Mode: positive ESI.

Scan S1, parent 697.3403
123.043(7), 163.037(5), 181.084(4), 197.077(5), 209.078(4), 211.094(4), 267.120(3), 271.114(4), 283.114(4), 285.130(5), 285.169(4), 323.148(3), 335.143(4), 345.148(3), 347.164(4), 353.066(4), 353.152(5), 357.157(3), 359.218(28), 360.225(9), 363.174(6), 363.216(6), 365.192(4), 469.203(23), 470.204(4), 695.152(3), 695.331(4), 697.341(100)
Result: Tentative formulas, best first: C33H54NaO14+ 0.13. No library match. tR 308 s.

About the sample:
Organism listed for the study: Homo sapiens
Mass spectrometer: maXis
Preparation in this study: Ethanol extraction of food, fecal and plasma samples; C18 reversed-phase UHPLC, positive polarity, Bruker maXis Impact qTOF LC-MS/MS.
Material: oregano
Extract: ethanol
Method: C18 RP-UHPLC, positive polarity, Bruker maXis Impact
Study: CIAO C18-LC-MS/MS Positive Polarity
MassIVE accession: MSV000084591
